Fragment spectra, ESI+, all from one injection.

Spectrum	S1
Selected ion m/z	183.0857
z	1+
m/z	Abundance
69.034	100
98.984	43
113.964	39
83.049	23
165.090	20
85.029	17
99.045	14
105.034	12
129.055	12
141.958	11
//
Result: [M+H]+ of C6H14O6; a weak lead is Mannitol, OCC(O)C(O)C(O)C(O)CO or something close to it. Eluted at 9.1 min.
Candidates for C6H14O6 [M+H]+, with the chance of each: Mannitol, OCC(O)C(O)C(O)C(O)CO: 0.66; 3-(hydroxymethyl)pentane-1,2,3,4,5-pentol, OCC(O)C(O)(CO)C(O)CO: 0.03; 3-[(1S)-1,2-dihydroxyethoxy]butane-1,2,4-triol, OCC(O)OC(CO)C(O)CO: 0.03; something else: 0.28
Peak formulas, by exact mass: 69.034 C4H5O+; 83.049 C5H7O+; 85.029 C4H5O2+ loss of C2H10O4; 99.045 C5H7O2+ loss of CH8O4; 129.055 C6H9O3+ loss of 3 H2O

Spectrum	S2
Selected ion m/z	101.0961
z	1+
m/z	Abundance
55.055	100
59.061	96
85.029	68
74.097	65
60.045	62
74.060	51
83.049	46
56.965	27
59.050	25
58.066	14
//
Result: C6H13O+; most likely C6H12O as [M+H]+. No structure assigned. Much of the strong signal is not assigned to this ion. Eluted at 9.1 min.

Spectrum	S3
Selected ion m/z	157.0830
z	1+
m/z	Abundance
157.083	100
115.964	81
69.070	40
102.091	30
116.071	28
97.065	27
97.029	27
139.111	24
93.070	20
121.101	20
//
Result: Best ion formula, uncertain: C6H14NaO3+. This ion alone may not settle the call. Much of the strong signal is not assigned to this ion. Eluted at 9.2 min.

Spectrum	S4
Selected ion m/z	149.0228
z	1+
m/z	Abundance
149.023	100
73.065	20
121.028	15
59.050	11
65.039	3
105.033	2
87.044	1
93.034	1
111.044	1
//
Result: The ion is C8H5O3+. Eluted at 8.9 min.

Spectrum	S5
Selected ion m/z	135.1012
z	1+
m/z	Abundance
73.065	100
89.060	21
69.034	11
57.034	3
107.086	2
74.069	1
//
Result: [M+H]+ of C6H14O3, probably 2-(2-Ethoxyethoxy)ethanol, CCOCCOCCO. Class: Organooxygen compounds. Eluted at 9.2 min.
Candidates for C6H14O3 [M+H]+, with the chance of each: 2-(2-Ethoxyethoxy)ethanol, CCOCCOCCO: 0.80; something else: 0.20
Peak formulas, by exact mass: 69.034 C4H5O+ loss of C2H10O2; 73.065 C4H9O+ from *CCOCC; 89.060 C4H9O2+ loss of C2H6O

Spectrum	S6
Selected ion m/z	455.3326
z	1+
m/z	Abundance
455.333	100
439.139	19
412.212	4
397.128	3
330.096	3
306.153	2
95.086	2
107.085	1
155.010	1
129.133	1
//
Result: Best ion formula, uncertain: C24H48NaO6+. This ion alone may not settle the call. Eluted at 9.0 min.

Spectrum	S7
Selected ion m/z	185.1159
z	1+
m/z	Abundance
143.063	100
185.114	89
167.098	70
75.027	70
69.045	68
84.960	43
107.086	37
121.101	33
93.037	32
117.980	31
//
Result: Mass differences fit CH2O2 + H2O to 121.101. Fragments with one fitting formula: 121.101 C9H13+, 107.086 C8H11+. Eluted at 9.1 min.

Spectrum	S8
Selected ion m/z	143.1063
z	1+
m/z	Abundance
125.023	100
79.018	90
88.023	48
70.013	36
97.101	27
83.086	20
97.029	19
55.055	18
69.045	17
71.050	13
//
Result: C8H15O2+; most likely C8H14O2 as [M+H]+. No structure assigned. Much of the strong signal is not assigned to this ion. Eluted at 9.3 min.

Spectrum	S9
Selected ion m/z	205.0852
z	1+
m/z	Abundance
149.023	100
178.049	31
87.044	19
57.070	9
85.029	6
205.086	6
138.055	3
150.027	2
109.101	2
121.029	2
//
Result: Tentatively Monobutyl phthalate, CCCCOC(=O)c1ccccc1C(=O)O (C12H14O4, [M+H-H2O]+). Eluted at 9.0 min.
Candidates for C12H14O4 [M+H-H2O]+, with the chance of each: Monobutyl phthalate, CCCCOC(=O)c1ccccc1C(=O)O: 0.64; something else: 0.36
Peak formulas, by exact mass: 57.070 C4H9+; 85.029 C4H5O2+; 87.044 C4H7O2+; 149.023 C8H5O3+ loss of C4H8; 205.086 C12H13O3+ (precursor)

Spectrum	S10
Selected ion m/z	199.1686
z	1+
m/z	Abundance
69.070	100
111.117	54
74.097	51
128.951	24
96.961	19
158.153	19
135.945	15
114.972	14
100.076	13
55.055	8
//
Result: C12H23O2+; most likely C12H22O2 as [M+H]+. No structure assigned. Eluted at 9.4 min.

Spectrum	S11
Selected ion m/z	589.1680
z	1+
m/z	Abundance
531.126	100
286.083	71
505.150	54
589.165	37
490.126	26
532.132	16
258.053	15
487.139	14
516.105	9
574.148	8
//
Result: [M+H]+ of C32H28O11; a weak lead is 2-hydroxydihydronigerone, COc1cc(OC)c2c(O)c3c(c(-c4c5cc(OC)cc(OC)c5c(O)c5c(=O)cc(C)oc45)c2c1)OC(C)(O)CC3=O or something close to it. Class: Naphthopyrans. Eluted at 9.2 min.
Candidates for C32H28O11 [M+H]+, with the chance of each: Aurasperone E, COc1cc(OC)c2c(O)c3c(=O)cc(C)oc3c(-c3c(OC)cc4cc5c(c(O)c4c3OC)C(=O)CC(C)(O)O5)c2c1: 0.07; Rubasperone F, COc1cc(OC)c2c(O)c3c(=O)cc(C)oc3c(-c3c(OC)cc(OC)c4c(O)c5c(cc34)OC(C)(O)CC5=O)c2c1: 0.04; 2-hydroxydihydronigerone, COc1cc(OC)c2c(O)c3c(c(-c4c5cc(OC)cc(OC)c5c(O)c5c(=O)cc(C)oc45)c2c1)OC(C)(O)CC3=O: 0.03; something else: 0.86
Peak formulas, by exact mass: 258.053 C14H10O5+•; 286.083 C16H14O5+•; 487.139 C28H23O8+; 490.126 C27H22O9+•; 505.150 C28H25O9+ loss of C4H4O2; 531.126 C29H23O10+ loss of C3H6O; 589.165 C32H29O11+ (precursor)

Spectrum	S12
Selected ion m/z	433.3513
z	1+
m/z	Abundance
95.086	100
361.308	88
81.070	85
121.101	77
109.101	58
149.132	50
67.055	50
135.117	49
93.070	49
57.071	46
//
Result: C24H49O6+; most likely C24H48O6 as [M+H]+. No structure assigned. Eluted at 9.3 min.
Candidates for C24H48O6 [M+H]+, with the chance of each: CCCCCCCC(O)C(O)CCC(O)C(O)CCCCCCCCCCC(=O)O (in silico): 0.06; Tetrasclerol F, CCCCCCCCCC(O)C(O)CCC(O)C(O)CCCCCCCCC(=O)O: 0.04; something else: 0.90
Peak formulas, by exact mass: 57.071 C4H9+; 67.055 C5H7+; 81.070 C6H9+; 93.070 C7H9+; 95.086 C7H11+; 109.101 C8H13+; 121.101 C9H13+; 135.117 C10H15+; 149.132 C11H17+; 361.308 C24H41O2+ loss of H8O4

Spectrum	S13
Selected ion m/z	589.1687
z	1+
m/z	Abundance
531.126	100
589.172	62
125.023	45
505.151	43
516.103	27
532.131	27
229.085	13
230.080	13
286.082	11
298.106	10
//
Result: Best ion formula, uncertain: C32H29O11+. This ion alone may not settle the call. Eluted at 9.0 min.
Peak formulas, by exact mass: 125.023 C6H5O3+; 229.085 C14H13O3+; 286.082 C16H14O5+•; 298.106 C14H18O7+•; 505.151 C28H25O9+ loss of C4H4O2; 516.103 C28H20O10+•; 531.126 C29H23O10+ loss of C3H6O; 589.172 C32H29O11+ (precursor)

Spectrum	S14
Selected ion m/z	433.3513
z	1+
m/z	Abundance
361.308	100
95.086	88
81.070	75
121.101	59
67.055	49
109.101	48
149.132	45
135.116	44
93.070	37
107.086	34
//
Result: C24H49O6+; most likely C24H48O6 as [M+H]+. No structure assigned. Eluted at 9.0 min.
Candidates for C24H48O6 [M+H]+, with the chance of each: CCCCCCCC(O)C(O)CCC(O)C(O)CCCCCCCCCCC(=O)O (in silico): 0.06; Tetrasclerol F, CCCCCCCCCC(O)C(O)CCC(O)C(O)CCCCCCCCC(=O)O: 0.04; something else: 0.90
Peak formulas, by exact mass: 67.055 C5H7+; 81.070 C6H9+; 93.070 C7H9+; 95.086 C7H11+; 107.086 C8H11+; 109.101 C8H13+; 121.101 C9H13+; 135.116 C10H15+; 149.132 C11H17+

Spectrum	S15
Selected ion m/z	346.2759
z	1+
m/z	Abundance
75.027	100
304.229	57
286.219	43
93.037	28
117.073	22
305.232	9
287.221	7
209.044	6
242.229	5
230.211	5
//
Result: Ranked ion formulas (unconfirmed): C19H40NO2S+ (score 0.21, explains 72%). Mass differences fit C3H6 to 304.229. Eluted at 9.1 min.

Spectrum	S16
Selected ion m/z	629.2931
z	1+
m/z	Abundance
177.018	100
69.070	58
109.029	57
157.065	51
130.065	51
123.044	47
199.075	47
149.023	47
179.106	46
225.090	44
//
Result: Best ion formula, uncertain: C34H45O11+. Eluted at 9.0 min.
Peak formulas, by exact mass: 69.070 C5H9+; 109.029 C6H5O2+; 123.044 C7H7O2+; 149.023 C8H5O3+; 157.065 C11H9O+; 177.018 C9H5O4+; 179.106 C11H15O2+; 199.075 C13H11O2+; 225.090 C15H13O2+

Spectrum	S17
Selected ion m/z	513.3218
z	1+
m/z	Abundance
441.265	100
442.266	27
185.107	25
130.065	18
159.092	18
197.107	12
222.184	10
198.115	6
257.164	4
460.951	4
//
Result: Fragments with one fitting formula: 159.092 C10H11N2+, 130.065 C9H8N+. Eluted at 9.2 min.

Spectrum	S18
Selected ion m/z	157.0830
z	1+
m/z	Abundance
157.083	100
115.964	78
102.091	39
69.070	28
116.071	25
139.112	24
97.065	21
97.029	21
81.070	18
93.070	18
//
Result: Best ion formula, uncertain: C6H14NaO3+. This ion alone may not settle the call. Much of the strong signal is not assigned to this ion. Eluted at 9.3 min.

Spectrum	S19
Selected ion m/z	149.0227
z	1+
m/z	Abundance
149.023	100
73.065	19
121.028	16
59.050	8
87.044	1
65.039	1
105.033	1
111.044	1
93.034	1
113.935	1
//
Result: The ion is C8H5O3+. Eluted at 9.1 min.

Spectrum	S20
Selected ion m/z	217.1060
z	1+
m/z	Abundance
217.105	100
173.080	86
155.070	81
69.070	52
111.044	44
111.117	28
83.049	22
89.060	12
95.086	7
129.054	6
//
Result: Ranked ion formulas (unconfirmed): C10H17O5+ (score 0.89, explains 93%). Under C10H17O5+: fragment formulas: 173.080 C8H13O4+, 155.070 C8H11O3+, 129.054 C6H9O3+, 111.117 C8H15+, 111.044 C6H7O2+, 95.086 C7H11+, 89.060 C4H9O2+, 83.049 C5H7O+, 69.070 C5H9+. Eluted at 9.1 min.

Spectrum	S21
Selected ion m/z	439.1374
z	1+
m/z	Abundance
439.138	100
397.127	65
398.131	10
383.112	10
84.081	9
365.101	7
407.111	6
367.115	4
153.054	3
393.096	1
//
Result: Ranked ion formulas (unconfirmed): C16H27N2O10S+ (score 0.17, explains 89%). Mass differences fit C2H2O to 397.127. Fragments with one fitting formula: 153.054 C8H9O3+, 84.081 C5H10N+. Eluted at 9.0 min.

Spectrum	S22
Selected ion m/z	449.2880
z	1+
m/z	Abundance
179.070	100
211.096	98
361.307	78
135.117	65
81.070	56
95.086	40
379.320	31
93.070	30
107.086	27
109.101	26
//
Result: Tentatively COC(=O)C1=C(C)C(C)(CC=C(C)CCC=C(C)CCC(O)C(C)(C)O)C(O)=C(C)C1=O (C26H40O6, [M+H]+). Class: Prenol lipids. Eluted at 8.9 min.
Candidates for C26H40O6 [M+H]+, with the chance of each: COC(=O)C1=C(C)C(C)(CC=C(C)CCC=C(C)CCC(O)C(C)(C)O)C(O)=C(C)C1=O: 0.60; COC(=O)C1=C(C)C(C)(CC=C(C)CCC2C(C)(O)CCC(O)C2(C)C)C(=O)C(C)=C1O: 0.07; something else: 0.33
Peak formulas, by exact mass: 81.070 C6H9+; 93.070 C7H9+; 95.086 C7H11+; 107.086 C8H11+; 109.101 C8H13+; 135.117 C10H15+; 179.070 C10H11O3+; 211.096 C11H15O4+

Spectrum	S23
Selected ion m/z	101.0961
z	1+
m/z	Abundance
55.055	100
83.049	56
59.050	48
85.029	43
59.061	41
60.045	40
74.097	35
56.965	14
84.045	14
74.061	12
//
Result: C6H13O+; most likely C6H12O as [M+H]+. No structure assigned. Eluted at 8.9 min.

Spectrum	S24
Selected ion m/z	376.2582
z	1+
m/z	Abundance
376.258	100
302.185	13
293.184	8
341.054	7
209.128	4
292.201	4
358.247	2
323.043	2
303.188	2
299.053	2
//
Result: Tentatively CC(C)(C)C(=O)Nc1cc(NC(=O)C(C)(C)C)cc(NC(=O)C(C)(C)C)c1 (C21H33N3O3, [M+H]+). Class: Benzene and substituted derivatives. Eluted at 9.2 min.
Candidates for C21H33N3O3 [M+H]+, with the chance of each: CC(C)(C)C(=O)Nc1cc(NC(=O)C(C)(C)C)cc(NC(=O)C(C)(C)C)c1: 0.64; CC(C)(C)C(=O)Nc1ccc(NC(=O)C(C)(C)C)c(NC(=O)C(C)(C)C)c1: 0.03; CC(C)CC(=O)Nc1cc(NC(=O)C(C)(C)C)cc(NC(=O)C(C)(C)C)c1: 0.03; something else: 0.30
Peak formulas, by exact mass: 209.128 C11H17N2O2+; 292.201 C16H26N3O2+ loss of C5H8O; 302.185 C17H24N3O2+ loss of C4H10O; 358.247 C21H32N3O2+ loss of H2O; 376.258 C21H34N3O3+ (precursor)

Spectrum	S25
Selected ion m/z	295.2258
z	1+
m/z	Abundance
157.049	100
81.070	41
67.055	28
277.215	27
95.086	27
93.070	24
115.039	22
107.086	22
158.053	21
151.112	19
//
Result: C18H31O3+; most likely C18H30O3 as [M+H]+. No structure assigned. Class: Fatty Acyls. Eluted at 9.3 min.
Peak formulas, by exact mass: 67.055 C5H7+; 81.070 C6H9+; 93.070 C7H9+; 95.086 C7H11+; 107.086 C8H11+; 115.039 C5H7O3+; 151.112 C10H15O+; 277.215 C18H29O2+ loss of H2O

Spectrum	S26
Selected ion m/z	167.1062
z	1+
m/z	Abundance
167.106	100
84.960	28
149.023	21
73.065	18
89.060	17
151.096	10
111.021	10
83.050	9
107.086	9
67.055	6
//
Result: Best ion formula, uncertain: C10H15O2+. Eluted at 9.3 min.
Peak formulas, by exact mass: 67.055 C5H7+; 73.065 C4H9O+ loss of C6H6O; 83.050 C5H7O+ loss of C5H8O; 107.086 C8H11+ loss of C2H4O2; 167.106 C10H15O2+ (precursor)

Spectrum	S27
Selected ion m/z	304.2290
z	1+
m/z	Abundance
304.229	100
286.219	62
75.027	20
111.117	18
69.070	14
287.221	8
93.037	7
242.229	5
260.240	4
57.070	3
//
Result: Ranked ion formulas (unconfirmed): C16H34NO2S+ (score 0.58, explains 78%). Top candidate: [M+H]+ of C16H33NO2S. Under C16H34NO2S+: assigned ions: 286.219 C16H32NOS+, 260.240 C15H34NS+, 111.117 C8H15+, 93.037 C3H9OS+, 75.027 C3H7S+, 69.070 C5H9+, 57.070 C4H9+. Mass differences fit H2O to 286.219. Eluted at 9.2 min.

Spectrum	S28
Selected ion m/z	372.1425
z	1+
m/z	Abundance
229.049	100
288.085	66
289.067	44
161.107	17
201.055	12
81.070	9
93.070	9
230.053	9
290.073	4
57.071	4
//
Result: Best ion formula, uncertain: C20H22NO6+. Eluted at 9.4 min.
Peak formulas, by exact mass: 57.071 C4H9+; 81.070 C6H9+; 93.070 C7H9+; 201.055 C12H9O3+; 229.049 C13H9O4+; 288.085 C15H14NO5+ loss of C5H8O

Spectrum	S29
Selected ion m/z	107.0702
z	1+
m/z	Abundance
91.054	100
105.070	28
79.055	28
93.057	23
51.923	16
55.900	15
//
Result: The ion is C4H11O3+. A better scan would help confirm this. Much of the strong signal is not assigned to this ion. Eluted at 9.1 min.

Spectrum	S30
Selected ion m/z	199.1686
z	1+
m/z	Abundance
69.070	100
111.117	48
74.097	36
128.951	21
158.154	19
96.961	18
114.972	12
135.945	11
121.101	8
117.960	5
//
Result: C12H23O2+; most likely C12H22O2 as [M+H]+. No structure assigned. Eluted at 9.0 min.
Peak formulas, by exact mass: 69.070 C5H9+; 111.117 C8H15+ loss of C4H8O2; 121.101 C9H13+ loss of C3H10O2

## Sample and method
Listed for the study as a whole: Bacteria, Fungi
Acquired on: Q Exactive Plus
This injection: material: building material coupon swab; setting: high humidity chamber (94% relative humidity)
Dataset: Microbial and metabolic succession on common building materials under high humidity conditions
